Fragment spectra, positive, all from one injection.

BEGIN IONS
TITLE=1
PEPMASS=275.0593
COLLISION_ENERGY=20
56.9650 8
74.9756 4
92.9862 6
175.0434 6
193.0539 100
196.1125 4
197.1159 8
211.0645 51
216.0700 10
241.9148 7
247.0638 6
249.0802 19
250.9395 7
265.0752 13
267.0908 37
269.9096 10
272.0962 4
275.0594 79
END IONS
Likely calcium adduct ion: CaC13H15O4+. Estimated probability 0.52.

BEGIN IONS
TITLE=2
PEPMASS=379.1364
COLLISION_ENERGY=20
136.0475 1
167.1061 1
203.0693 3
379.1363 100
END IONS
Ion formula probably C17H24NaO8+. Another ion of the same compound would help confirm this.

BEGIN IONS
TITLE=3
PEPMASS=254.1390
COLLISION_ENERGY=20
87.0443 10 C4H7O2+ (C9H13NO2 lost)
114.0664 8
119.0857 4
156.0117 7
188.0707 6 C11H10NO2+ (C2H10O2 lost)
190.0863 3
191.1069 82 C12H15O2+ (CH5NO2 lost)
194.1178 3
206.0815 6 C11H12NO3+ (C2H8O lost)
208.0141 7
218.0814 8
219.1018 100 C13H15O3+ (H2O + NH3 lost)
231.0696 30
231.0876 11
236.0918 4
249.0808 9
249.0975 67
254.1389 20 C13H20NO4+ (precursor)
END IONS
[M+NH4]+ of C13H16O4; a weak lead is Ibuprofen carboxy acid, CC(Cc1ccc(C(C)C(=O)O)cc1)C(=O)O or something close to it. Estimated probability 0.63.
Candidates for C13H16O4 [M+NH4]+, with the chance of each: Ibuprofen carboxy acid, CC(Cc1ccc(C(C)C(=O)O)cc1)C(=O)O, p=0.13 | not listed, p=0.87

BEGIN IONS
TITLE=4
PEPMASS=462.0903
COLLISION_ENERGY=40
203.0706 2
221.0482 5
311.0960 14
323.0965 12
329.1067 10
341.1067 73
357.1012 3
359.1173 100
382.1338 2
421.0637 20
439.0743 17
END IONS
No formula scored well. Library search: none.

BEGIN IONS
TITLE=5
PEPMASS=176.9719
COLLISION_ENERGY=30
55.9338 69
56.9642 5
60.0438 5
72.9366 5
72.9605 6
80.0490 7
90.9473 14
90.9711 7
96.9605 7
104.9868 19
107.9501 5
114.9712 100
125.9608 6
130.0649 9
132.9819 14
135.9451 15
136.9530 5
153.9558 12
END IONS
Reads as inorganic or metal-containing ion. Estimated probability 0.80.

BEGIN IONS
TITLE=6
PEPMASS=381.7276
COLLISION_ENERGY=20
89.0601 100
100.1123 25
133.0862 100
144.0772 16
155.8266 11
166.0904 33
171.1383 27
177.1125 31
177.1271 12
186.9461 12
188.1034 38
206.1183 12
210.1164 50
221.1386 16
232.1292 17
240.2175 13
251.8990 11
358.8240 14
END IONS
Small ions: 171.1383 C10H19O2+, 144.0772 C5H10N3O2+, 133.0862 C6H13O3+, 100.1123 C6H14N+, 89.0601 C4H9O2+. Commonly read as 133.0862 (polyethylene glycol unit), 89.0601 (polyethylene glycol unit), though other structures fit. No formula scored well. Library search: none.

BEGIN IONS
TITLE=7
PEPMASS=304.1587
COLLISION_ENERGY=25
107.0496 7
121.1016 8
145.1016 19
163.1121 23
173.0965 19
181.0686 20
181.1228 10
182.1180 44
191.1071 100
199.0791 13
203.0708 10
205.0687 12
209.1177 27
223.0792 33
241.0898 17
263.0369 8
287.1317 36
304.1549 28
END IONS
Losses from the precursor: NH3 to 287.1317. Candidate ion formulas, none certain: C14H26NO4S+, score 0.54. If C14H26NO4S+: fragment formulas: 287.1317 C14H23O4S+, 241.0898 C12H17O3S+, 223.0792 C12H15O2S+, 209.1177 C12H17O3+, 205.0687 C12H13OS+, 199.0791 C10H15O2S+, 191.1071 C12H15O2+, 182.1180 C10H16NO2+, 181.1228 C11H17O2+, 173.0965 C12H13O+, 163.1121 C11H15O+, 145.1016 C11H13+, 121.1016 C9H13+, 107.0496 C7H7O+. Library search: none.

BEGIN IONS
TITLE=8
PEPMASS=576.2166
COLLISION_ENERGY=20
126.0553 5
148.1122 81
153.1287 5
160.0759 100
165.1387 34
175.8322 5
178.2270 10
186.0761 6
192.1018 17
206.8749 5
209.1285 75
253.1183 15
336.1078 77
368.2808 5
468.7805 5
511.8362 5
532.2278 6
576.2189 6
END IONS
Small ions: 165.1387 C10H17N2+, 148.1122 C10H14N+, 126.0553 C6H8NO2+. No formula scored well. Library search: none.

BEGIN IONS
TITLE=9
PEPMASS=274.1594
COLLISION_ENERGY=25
56.9649 3
105.0700 14 C8H9+ (C12H11N lost)
175.0430 18
181.0887 10
193.0538 21
196.1122 100 C14H14N+ (C6H6 lost)
228.1023 3
232.9279 3
247.0637 4
249.0796 6
250.9692 5
251.0731 3
269.0962 4
274.1590 53 C20H20N+ (precursor)
END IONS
Likely formula C20H19N ([M+H]+, ion C20H20N+). This scan alone may not settle the call. Estimated probability 0.92.
Candidates for C20H19N [M+H]+, with the chance of each: N-phenyl-2-(1-phenylethyl)aniline, CC(c1ccccc1)c1ccccc1Nc1ccccc1, p=0.36 | CC(c1ccccc1)c1cccc(-c2ccccc2)c1N (in silico), p=0.07 | not listed, p=0.57

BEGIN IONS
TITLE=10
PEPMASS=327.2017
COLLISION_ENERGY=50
55.0543 7 C4H7+
56.9647 19
67.0542 10 C5H7+
79.0541 9 C6H7+
81.0699 8 C6H9+
89.0599 100 C4H9O2+
91.0542 9 C7H7+
98.9841 18
117.0698 17 C9H9+
131.0489 17 C9H7O+ (C5H24O7 lost)
159.1168 11 C12H15+ (C2H16O8 lost)
241.1113 31
242.1146 30
252.9101 21
259.1213 8
260.1250 13
267.0900 8
281.0650 7
END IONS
Tentatively heptaethylene glycol, OCCOCCOCCOCCOCCOCCOCCO (C14H30O8, [M+H]+). Estimated probability 0.62.
Candidates for C14H30O8 [M+H]+, with the chance of each: heptaethylene glycol, OCCOCCOCCOCCOCCOCCOCCO, p=0.62 | 5-(1,4-dihydroxybutyl)decane-1,4,5,6,7,10-hexol, OCCCC(O)C(O)C(O)(C(O)CCCO)C(O)CCCO, p=0.06 | 2-(1,2,12-trihydroperoxydodecan-2-yloxy)ethanol, OCCOC(CCCCCCCCCCOO)(COO)OO, p=0.04 | not listed, p=0.28

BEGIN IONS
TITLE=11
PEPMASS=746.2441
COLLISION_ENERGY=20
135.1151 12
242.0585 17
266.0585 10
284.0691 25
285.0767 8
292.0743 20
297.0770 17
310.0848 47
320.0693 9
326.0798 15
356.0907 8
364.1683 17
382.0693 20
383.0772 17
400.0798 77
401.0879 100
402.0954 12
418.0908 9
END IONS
Candidate ion formulas, none certain: C32H45NO17P+, score 0.09. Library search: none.

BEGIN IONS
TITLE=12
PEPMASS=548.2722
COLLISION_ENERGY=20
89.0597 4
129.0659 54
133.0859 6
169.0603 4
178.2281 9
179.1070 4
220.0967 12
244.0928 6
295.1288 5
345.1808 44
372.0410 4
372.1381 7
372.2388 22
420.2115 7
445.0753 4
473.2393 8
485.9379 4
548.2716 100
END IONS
Losses from the precursor: C2H5NO2 to 473.2393. Small ions: 133.0859 C6H13O3+, 129.0659 C5H9N2O2+, 89.0597 C4H9O2+. No formula scored well. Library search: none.

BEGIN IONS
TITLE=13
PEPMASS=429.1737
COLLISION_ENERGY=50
69.0073 5
98.9843 6
130.9390 5
142.9392 6
178.1935 4
178.2250 11
191.2089 4
217.0841 5 C11H14NaO3+
227.1497 6
231.9332 6
237.7501 5
253.1412 100 C12H22NaO4+ (C6H8O6 lost)
264.0561 8
271.1393 9 C10H23O8+ (C8H7NaO2 lost)
325.2350 5
344.6745 4
354.9718 5
368.7533 5
END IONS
Likely formula C18H30O10 ([M+Na]+, ion C18H30NaO10+). This scan alone may not settle the call. Estimated probability 0.89.

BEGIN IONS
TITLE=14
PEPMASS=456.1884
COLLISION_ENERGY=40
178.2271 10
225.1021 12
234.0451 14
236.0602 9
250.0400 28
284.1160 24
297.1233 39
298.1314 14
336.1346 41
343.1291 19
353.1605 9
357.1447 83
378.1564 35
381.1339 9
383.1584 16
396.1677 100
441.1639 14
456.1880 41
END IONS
Losses from the precursor: C2H4O2 to 396.1677. No formula scored well. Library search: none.

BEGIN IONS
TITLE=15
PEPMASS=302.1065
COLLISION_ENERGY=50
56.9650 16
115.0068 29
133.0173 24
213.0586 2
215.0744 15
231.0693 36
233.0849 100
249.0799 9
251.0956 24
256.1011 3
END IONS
Candidate ion formulas, none certain: C13H20NO5S+, score 0.21. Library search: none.

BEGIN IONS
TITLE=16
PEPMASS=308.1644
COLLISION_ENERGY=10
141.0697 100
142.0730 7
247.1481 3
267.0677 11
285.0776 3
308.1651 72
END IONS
Small ions: 141.0697 C11H9+. Candidate ion formulas, none certain: C20H22NO2+, score 0.84; C12H26N3O4S+, score 0.15. If right, neutral C20H21NO2, [M+H]+. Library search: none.

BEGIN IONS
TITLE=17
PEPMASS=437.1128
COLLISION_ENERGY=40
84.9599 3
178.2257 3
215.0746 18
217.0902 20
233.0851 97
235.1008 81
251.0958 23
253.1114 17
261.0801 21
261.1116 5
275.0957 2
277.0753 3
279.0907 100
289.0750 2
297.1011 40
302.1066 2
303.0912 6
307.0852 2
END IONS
Losses from the precursor: C6H8O6 to 261.0801. Candidate ion formulas, none certain: C18H21N4O7S+, score 0.35. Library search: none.

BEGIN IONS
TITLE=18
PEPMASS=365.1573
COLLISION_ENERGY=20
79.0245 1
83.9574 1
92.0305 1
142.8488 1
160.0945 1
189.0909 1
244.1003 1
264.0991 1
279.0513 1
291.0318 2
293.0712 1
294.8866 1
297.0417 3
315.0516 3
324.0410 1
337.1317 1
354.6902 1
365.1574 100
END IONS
Ion formula probably C14H30KO8+. Another ion of the same compound would help confirm this.

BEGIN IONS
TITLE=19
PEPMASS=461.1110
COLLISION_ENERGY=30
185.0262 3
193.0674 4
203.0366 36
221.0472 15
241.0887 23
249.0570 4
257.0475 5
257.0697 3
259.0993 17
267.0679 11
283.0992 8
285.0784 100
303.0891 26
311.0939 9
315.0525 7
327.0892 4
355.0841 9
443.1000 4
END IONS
Losses from the precursor: C6H8O6 to 285.0784. Candidate ion formulas, none certain: C13H26N4O10PS+, score 0.46. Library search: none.

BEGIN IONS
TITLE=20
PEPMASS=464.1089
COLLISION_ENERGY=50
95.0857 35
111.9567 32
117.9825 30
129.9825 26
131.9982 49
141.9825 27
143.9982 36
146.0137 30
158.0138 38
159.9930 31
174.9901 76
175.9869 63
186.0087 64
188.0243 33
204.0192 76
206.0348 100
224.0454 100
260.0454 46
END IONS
Small ions: 95.0857 C7H11+. No formula scored well. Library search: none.

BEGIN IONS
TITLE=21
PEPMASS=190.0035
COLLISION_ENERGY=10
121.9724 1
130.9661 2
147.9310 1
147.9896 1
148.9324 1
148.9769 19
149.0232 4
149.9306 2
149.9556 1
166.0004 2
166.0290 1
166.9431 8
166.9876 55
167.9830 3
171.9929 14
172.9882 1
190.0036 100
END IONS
Reads as inorganic or metal-containing ion. Estimated probability 0.80.

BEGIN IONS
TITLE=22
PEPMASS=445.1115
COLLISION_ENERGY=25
51.9215 3
87.8843 3
115.1249 3
199.0218 6 C6H8NaO6+
221.1178 4 C13H17O3+
222.1215 3
248.0659 4
249.1124 3
269.0791 100 C14H14NaO4+ (C6H8O6 lost)
269.1067 9
269.1730 3
287.1166 14
326.6988 3
328.3076 3
359.0288 4
409.1426 4
427.1529 4
445.1113 50 C20H22NaO10+ (precursor)
END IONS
Likely formula C20H22O10 ([M+Na]+, ion C20H22NaO10+). Estimated probability 0.77.

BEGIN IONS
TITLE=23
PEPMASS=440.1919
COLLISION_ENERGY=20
72.0809 2
114.0665 3
188.8271 2
210.2597 2
264.1599 100 C15H22NO3+ (C6H8O6 lost)
339.9300 2
395.9789 2
END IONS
Ion formula probably C21H30NO9+. This scan alone may not settle the call. Estimated probability 0.72.

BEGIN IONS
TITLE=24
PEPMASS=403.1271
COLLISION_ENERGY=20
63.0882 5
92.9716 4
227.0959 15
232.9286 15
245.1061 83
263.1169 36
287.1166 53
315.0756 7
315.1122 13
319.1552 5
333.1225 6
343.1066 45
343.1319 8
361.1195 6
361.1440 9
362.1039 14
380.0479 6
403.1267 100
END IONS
Losses from the precursor: C2H4O2 to 343.1066, C6H8O6 to 227.0959. No formula scored well. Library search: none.

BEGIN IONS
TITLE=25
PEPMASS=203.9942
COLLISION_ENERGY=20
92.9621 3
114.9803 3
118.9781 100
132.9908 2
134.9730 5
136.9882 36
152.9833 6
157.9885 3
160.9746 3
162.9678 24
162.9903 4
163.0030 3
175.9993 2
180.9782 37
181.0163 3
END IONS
Reads as inorganic or metal-containing ion. Estimated probability 0.80.

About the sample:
Species named by the depositors: Homo sapiens
Title: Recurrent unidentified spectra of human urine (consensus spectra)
